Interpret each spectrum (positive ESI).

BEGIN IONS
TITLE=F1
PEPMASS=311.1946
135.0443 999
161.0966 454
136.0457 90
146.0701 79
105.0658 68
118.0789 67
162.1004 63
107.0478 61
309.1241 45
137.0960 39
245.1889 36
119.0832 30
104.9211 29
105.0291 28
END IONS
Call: Best ion formula, uncertain: C16H27N2O4+. This spectrum alone may not be enough to confirm it. Retention time: 6.0 min.
Peak assignments: m/z 105.0658 C3H9N2O2+; m/z 107.0478 C7H7O+; m/z 135.0443 C8H7O2+ (loss of C8H20N2O2); m/z 161.0966 C11H13O+ (loss of C5H14N2O3)

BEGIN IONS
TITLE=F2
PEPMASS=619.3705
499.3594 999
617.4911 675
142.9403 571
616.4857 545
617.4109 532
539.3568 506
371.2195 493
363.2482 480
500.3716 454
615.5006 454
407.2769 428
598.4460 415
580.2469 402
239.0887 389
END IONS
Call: Ion formula C28H59O12S+; adduct and structure open. This scan alone may not settle the call. Retention time: 6.6 min.

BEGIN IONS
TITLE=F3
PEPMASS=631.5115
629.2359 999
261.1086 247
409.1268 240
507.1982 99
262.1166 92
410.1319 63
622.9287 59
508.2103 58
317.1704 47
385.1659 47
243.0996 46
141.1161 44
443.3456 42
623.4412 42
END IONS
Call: Best ion formula, uncertain: C31H71N2O10+. This ion alone may not settle the call. Much of the strong signal is not assigned to this ion. Retention time: 7.0 min.

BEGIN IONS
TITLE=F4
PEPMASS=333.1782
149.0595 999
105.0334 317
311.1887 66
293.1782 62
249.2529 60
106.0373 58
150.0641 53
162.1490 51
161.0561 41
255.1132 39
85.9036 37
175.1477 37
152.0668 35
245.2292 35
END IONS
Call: C18H25N2O4+; most likely C18H24N2O4 as [M+H]+. No structure assigned. This scan alone may not settle the call. Retention time: 7.2 min.
Peak assignments: m/z 105.0334 C7H5O+; m/z 149.0595 C9H9O2+ (loss of C9H16N2O2); m/z 161.0561 C5H9N2O4+ (loss of C13H16); m/z 162.1490 C8H20NO2+ (loss of C10H5NO2)

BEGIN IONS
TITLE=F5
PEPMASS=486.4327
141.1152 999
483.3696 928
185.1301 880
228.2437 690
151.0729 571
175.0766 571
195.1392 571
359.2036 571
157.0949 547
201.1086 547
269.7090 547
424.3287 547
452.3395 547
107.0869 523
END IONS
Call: Best ion formula, uncertain: C32H56NO2+. Retention time: 8.1 min.

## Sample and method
Source: Homo sapiens
Instrument: maXis
Preparation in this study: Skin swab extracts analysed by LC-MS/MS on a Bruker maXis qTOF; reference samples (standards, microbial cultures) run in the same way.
Material: skin swab
Title: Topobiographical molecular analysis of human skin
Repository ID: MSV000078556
